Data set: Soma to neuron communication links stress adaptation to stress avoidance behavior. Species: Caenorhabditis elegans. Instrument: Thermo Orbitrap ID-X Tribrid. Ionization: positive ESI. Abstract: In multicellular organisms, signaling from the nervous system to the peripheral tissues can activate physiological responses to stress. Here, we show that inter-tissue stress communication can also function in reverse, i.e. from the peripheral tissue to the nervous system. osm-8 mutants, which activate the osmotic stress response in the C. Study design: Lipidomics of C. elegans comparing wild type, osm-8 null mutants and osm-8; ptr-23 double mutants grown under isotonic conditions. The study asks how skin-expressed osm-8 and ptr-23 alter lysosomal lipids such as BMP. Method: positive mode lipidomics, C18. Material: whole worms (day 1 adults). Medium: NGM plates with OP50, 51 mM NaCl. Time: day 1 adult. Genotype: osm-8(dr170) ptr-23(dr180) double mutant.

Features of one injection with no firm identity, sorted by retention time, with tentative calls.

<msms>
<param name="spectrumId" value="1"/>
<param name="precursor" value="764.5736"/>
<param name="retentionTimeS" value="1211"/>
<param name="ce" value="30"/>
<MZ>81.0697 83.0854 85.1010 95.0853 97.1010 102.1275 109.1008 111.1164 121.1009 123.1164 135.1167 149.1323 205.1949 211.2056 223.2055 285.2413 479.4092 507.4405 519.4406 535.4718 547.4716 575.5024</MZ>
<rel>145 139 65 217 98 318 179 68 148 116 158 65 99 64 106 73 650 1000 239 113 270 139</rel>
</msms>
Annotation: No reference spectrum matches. No formula scored well. By mass alone: 109.1008 C8H13+, 102.1275 C6H16N+, 95.0853 C7H11+. The spectrum may be mixed.

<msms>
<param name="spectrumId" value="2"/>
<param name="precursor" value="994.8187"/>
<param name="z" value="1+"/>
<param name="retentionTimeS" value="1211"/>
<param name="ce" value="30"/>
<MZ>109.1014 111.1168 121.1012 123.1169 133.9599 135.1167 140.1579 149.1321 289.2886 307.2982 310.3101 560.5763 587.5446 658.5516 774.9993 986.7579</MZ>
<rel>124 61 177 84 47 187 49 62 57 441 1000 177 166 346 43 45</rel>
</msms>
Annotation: Ion C59H113NO8P+, likely [M+H]+ of C59H112NO8P; structure open. Class: Glycerophospholipids. (p = 0.72).
Possible structures for C59H112NO8P [M+H]+ (probability): CCCCCC=CCC=CCCCCCCCC(=O)OC(COCCCCCCCCCCC=CCCCCCC)COP(=O)(O)OCCNC(=O)CCCCCCCCCCCCCCCCC (30%); none of these (70%)

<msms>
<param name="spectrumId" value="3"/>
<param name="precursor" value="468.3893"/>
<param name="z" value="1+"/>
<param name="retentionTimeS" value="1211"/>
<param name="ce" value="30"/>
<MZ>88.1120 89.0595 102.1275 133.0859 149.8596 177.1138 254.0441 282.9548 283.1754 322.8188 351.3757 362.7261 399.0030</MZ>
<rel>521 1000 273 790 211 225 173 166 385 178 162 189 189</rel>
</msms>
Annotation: Ion formula probably C24H54NO7+. A better scan would help confirm this. (p = 0.70)

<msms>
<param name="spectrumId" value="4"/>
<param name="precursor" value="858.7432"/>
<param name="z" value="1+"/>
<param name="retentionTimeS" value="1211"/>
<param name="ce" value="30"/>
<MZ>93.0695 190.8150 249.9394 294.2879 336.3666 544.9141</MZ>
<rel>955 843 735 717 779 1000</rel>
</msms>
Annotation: Ion formula probably C54H98NO6+. The selected precursor is its M+2 isotope peak.

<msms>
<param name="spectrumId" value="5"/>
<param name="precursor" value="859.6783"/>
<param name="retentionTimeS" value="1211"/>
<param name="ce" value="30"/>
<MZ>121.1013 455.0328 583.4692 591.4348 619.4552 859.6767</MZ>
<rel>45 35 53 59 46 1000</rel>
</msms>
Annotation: Ion formula probably C54H92NaO6+. A better scan would help confirm this.

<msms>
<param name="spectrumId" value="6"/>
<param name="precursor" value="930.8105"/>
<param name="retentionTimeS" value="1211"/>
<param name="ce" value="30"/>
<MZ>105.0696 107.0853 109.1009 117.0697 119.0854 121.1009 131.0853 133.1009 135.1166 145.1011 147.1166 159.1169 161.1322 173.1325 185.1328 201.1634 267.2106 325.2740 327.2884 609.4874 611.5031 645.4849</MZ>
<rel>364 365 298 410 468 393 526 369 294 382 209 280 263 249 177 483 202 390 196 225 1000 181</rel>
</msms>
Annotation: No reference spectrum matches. No formula scored well. By mass alone: 131.0853 C10H11+, 119.0854 C9H11+, 117.0697 C9H9+. The spectrum may be mixed.

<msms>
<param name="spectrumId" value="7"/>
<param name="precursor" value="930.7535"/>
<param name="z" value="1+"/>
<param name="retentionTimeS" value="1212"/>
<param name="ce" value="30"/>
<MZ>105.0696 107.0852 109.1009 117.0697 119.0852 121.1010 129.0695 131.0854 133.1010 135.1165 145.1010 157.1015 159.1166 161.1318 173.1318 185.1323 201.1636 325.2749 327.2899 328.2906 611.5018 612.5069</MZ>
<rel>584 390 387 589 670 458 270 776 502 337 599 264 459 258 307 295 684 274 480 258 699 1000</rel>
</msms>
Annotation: Fragments: 611.5018 C40H67O4+, 201.1636 C15H21+, 145.1010 C11H13+, 131.0854 C10H11+, 119.0852 C9H11+, 117.0697 C9H9+. Ion formula C60H100NO6+; adduct and structure open. Class: Glycerolipids. (p = 1.00)

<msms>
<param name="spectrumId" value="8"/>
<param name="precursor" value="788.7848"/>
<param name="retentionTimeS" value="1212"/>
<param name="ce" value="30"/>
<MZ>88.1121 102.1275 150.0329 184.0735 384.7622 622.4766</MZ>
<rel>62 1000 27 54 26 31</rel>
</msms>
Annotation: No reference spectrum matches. No formula scored well. By mass alone: 102.1275 C6H16N+, 88.1121 C5H14N+.

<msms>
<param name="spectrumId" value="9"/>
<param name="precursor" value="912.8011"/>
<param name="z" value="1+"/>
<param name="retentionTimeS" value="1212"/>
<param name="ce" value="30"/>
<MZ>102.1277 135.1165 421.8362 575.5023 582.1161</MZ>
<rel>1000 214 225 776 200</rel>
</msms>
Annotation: Peaks explained: 575.5023 C37H67O4+, 135.1165 C10H15+. Ion formula probably C58H106NO6+. (p = 0.86)

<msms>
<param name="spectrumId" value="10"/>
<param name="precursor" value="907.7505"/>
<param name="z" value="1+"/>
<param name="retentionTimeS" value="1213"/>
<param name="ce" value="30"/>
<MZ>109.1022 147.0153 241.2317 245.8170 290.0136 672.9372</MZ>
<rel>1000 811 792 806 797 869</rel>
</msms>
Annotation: Ion formula C57H99N2O6+; adduct and structure open. This ion alone may not settle the call. Much of the strong signal is not assigned to this ion.

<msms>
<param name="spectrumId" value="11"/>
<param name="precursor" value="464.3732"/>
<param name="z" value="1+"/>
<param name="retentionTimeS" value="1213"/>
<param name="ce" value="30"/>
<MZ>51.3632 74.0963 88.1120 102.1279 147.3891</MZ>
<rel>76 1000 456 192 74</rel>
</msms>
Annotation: Fragment formulas: 102.1279 C6H16N+, 88.1120 C5H14N+, 74.0963 C4H12N+. Ion formula C28H50NO4+; adduct and structure open. (p = 0.98)

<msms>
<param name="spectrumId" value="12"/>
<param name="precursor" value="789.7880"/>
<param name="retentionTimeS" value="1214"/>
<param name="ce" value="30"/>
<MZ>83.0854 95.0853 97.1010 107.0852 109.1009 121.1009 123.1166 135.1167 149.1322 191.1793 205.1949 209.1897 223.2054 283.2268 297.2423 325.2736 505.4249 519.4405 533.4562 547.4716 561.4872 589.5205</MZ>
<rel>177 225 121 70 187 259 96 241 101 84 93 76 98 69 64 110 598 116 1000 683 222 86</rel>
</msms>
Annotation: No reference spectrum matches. No formula scored well. By mass alone: 135.1167 C10H15+, 121.1009 C9H13+, 95.0853 C7H11+.

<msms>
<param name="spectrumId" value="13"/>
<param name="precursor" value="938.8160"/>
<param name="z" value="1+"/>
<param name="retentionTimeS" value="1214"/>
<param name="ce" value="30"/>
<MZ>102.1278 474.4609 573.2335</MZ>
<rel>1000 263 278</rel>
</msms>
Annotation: Ion formula probably C60H108NO6+. (p = 0.79)

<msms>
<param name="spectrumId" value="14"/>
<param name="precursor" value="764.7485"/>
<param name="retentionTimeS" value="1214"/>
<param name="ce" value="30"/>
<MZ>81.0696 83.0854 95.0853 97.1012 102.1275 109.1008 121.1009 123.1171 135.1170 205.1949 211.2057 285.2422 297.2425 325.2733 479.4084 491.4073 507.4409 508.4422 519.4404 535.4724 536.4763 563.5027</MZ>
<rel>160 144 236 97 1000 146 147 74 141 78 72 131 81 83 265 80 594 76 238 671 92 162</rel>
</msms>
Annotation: Ion formula probably C49H98NO4+. (p = 0.52) The spectrum may be mixed.

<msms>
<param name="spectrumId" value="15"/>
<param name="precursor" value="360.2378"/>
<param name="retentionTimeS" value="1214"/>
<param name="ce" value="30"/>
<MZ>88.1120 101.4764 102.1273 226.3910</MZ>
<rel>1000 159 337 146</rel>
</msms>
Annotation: Ion formula probably C18H34NO6+. (p = 0.62)

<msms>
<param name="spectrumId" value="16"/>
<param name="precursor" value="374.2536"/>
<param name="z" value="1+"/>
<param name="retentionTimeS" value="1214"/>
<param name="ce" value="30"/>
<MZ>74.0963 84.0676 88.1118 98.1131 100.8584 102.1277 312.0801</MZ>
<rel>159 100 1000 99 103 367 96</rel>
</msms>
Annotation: Ion formula probably C19H36NO6+. (p = 0.57)

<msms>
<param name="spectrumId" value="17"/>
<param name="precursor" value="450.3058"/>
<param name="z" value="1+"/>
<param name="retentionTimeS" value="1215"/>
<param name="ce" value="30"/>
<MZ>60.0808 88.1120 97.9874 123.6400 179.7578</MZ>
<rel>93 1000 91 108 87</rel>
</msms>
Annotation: Ion formula probably C22H44NO8+. This ion alone may not settle the call. (p = 0.70)

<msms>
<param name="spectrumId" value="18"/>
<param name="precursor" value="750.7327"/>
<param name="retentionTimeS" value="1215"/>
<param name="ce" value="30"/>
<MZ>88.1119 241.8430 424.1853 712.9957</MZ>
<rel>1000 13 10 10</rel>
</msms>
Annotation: Ion formula probably C48H96NO4+. A better scan would help confirm this. (p = 0.84)

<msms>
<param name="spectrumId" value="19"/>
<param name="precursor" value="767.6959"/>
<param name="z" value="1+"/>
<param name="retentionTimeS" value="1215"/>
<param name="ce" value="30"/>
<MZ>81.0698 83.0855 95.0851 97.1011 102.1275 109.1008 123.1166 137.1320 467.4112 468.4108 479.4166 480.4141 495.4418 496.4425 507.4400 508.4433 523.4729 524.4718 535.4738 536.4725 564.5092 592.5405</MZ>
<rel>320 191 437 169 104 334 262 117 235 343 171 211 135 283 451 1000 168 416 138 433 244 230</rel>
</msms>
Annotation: Ion formula C47H92NO6+; adduct and structure open. The selected precursor is its M+1 isotope peak.

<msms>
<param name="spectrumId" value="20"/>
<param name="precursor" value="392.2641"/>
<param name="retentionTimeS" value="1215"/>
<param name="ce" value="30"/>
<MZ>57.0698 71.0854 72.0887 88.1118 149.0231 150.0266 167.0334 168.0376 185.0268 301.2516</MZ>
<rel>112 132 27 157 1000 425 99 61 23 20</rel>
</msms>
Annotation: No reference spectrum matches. No formula scored well. By mass alone: 88.1118 C5H14N+, 71.0854 C5H11+, 57.0698 C4H9+. The spectrum may be mixed.

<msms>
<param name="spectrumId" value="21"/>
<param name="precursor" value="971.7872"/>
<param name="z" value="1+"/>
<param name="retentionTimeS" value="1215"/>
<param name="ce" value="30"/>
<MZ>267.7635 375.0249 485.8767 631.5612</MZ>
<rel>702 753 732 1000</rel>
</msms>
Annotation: Ion formula probably C63H104NO6+. The selected precursor is its M+1 isotope peak.

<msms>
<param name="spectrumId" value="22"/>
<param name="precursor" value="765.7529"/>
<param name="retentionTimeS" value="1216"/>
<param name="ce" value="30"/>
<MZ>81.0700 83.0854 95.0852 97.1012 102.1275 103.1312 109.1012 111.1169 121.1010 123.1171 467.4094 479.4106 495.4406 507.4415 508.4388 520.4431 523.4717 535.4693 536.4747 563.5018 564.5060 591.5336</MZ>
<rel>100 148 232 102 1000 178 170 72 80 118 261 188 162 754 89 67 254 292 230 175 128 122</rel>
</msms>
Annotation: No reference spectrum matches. No formula scored well. By mass alone: 109.1012 C8H13+, 102.1275 C6H16N+, 95.0852 C7H11+. The spectrum may be mixed.
